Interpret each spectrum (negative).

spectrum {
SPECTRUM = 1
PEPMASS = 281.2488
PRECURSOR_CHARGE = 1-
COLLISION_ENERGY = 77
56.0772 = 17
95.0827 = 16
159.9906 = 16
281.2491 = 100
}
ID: Ion formula probably C18H33O2-. It comes off at 10.2 min.

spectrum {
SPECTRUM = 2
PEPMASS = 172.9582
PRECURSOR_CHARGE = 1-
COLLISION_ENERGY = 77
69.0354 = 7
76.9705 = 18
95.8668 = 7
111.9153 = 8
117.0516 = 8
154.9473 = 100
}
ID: Reads as inorganic or metal-containing ion. (p = 0.65). It comes off at 10.2 min.

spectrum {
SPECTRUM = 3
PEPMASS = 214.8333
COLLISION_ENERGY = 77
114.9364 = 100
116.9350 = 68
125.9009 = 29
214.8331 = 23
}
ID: Reads as inorganic or metal-containing ion. (p = 0.80). It comes off at 10.2 min.

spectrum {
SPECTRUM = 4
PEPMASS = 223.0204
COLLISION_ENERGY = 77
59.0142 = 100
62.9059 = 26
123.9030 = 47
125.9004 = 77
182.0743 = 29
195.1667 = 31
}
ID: Reads as salt cluster ion (C6H9O6Na2-). (p = 0.97). It comes off at 10.2 min.

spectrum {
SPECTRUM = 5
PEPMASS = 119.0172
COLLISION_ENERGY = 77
59.9678 = 6
60.9754 = 14 [CHOS- loss of C3H6O]
76.9702 = 60 [CHO2S- loss of C3H6]
94.9806 = 7
101.0067 = 9 [C4H5OS- loss of H2O]
119.0173 = 100 [C4H7O2S- (precursor)]
}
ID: Ion formula probably C4H7O2S-. (p = 0.51). It comes off at 10.2 min.

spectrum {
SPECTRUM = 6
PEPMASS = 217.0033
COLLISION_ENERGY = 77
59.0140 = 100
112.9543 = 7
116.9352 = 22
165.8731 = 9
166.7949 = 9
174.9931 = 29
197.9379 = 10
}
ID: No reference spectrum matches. Candidate ion formulas, none certain: C4H11O6P2- (48% of fragment height); C5H5N4O4S- (48% of fragment height). Neutral losses: C2H2O to 174.9931. It comes off at 10.2 min.

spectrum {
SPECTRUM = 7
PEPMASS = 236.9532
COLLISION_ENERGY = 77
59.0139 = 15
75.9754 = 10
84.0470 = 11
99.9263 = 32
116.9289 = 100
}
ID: Reads as inorganic or metal-containing ion. A better scan would help confirm this. (p = 0.78). It comes off at 10.2 min.

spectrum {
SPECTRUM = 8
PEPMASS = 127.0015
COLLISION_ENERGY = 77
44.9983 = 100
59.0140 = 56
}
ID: Reads as salt cluster ion (C3H4O4Na-). A better scan would help confirm this. (p = 0.95). It comes off at 10.2 min.

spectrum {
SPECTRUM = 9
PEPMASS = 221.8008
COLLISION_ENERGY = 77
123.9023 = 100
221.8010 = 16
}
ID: Reads as inorganic or metal-containing ion. (p = 0.65). It comes off at 10.2 min.

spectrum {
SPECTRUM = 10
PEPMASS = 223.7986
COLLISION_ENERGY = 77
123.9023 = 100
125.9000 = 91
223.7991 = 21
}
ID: Reads as inorganic or metal-containing ion. (p = 0.65). It comes off at 10.2 min.

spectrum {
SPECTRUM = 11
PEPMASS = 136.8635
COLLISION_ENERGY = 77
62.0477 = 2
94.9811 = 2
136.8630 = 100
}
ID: Reads as inorganic or metal-containing ion. A better scan would help confirm this. (p = 0.78). It comes off at 10.2 min.

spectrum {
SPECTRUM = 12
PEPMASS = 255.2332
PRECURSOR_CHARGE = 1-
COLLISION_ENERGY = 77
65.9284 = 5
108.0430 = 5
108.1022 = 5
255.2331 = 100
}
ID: Composition C16H31O2-; not identified further. It comes off at 10.2 min.

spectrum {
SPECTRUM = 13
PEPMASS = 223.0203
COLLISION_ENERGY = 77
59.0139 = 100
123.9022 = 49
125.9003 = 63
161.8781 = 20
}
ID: Reads as salt cluster ion (C6H9O6Na2-). (p = 0.97). It comes off at 10.2 min.

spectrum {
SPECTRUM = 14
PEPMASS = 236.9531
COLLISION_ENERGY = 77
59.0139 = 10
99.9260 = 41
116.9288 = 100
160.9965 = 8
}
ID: Reads as inorganic or metal-containing ion. A better scan would help confirm this. (p = 0.78). It comes off at 10.3 min.

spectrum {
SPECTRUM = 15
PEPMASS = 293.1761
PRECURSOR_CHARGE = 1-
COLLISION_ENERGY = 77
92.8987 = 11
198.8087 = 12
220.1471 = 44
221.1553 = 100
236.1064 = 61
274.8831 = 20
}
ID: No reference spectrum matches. Candidate ion formulas, none certain: C17H25O4- (68% of fragment height). It comes off at 10.3 min.

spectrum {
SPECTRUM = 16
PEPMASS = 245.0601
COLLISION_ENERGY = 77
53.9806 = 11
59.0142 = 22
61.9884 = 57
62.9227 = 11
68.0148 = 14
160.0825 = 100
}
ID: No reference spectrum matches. No confident formula. It comes off at 10.3 min.

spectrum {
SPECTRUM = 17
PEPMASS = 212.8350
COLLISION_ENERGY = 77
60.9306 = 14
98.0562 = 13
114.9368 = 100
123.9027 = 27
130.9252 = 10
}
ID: Reads as inorganic or metal-containing ion. (p = 0.65). It comes off at 10.3 min.

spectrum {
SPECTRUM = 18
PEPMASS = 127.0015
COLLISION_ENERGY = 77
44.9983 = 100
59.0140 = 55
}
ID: Reads as salt cluster ion (C3H4O4Na-). A better scan would help confirm this. (p = 0.95). It comes off at 10.3 min.

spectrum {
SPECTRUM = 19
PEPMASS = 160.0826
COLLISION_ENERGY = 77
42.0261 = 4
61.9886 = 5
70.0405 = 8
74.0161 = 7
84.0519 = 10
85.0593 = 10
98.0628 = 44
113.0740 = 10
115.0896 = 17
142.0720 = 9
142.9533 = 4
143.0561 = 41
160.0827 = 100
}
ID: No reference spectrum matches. No confident formula. Neutral losses: NH3 to 143.0561, H2O to 142.0720. It comes off at 10.3 min.

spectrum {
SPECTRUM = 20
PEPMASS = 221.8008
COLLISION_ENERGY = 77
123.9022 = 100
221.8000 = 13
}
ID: Reads as inorganic or metal-containing ion. (p = 0.65). It comes off at 10.3 min.

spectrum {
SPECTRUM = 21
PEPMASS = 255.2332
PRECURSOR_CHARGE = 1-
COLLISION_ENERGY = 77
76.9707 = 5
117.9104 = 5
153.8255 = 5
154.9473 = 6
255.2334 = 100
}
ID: Composition C16H31O2-; not identified further. It comes off at 10.3 min.

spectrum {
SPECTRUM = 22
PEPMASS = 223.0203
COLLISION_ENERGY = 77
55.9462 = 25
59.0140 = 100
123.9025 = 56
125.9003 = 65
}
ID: Reads as salt cluster ion (C6H9O6Na2-). (p = 0.97). It comes off at 10.3 min.

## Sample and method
Instrument: Thermo Orbitrap Exploris 240
Preparation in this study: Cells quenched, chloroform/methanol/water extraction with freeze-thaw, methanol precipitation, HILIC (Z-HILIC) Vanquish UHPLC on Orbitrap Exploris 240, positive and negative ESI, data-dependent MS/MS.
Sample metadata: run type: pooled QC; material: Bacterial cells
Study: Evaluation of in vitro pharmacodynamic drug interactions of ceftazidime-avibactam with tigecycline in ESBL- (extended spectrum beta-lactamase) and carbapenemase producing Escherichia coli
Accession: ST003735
